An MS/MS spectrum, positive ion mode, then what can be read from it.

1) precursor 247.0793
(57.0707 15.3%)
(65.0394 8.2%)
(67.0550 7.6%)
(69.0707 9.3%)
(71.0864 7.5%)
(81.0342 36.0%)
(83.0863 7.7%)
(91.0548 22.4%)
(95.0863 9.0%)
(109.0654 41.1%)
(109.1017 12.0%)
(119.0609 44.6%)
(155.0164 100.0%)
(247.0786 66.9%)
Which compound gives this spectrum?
Fragments: 155.0164 C7H7O2S+, 109.0654 C7H9O+. Best ion formula, uncertain: C14H15O2S+. Estimated probability 0.57. It comes off at 1460 s.
Chance of each structure for C14H14O2S [M+H]+: 1-methyl-4-(4-methylphenyl)sulfonylbenzene, Cc1ccc(S(=O)(=O)c2ccc(C)cc2)cc1 (0.38) | 1-methyl-2-(2-methylphenyl)sulfonylbenzene, Cc1ccccc1S(=O)(=O)c1ccccc1C (0.04) | other (0.58)

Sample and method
Source given for the study: environmental samples
Study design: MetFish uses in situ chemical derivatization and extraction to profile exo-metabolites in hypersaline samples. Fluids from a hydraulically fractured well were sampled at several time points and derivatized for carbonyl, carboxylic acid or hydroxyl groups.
Method: amino acid targeted analysis
Material: fracking fluid
Dataset: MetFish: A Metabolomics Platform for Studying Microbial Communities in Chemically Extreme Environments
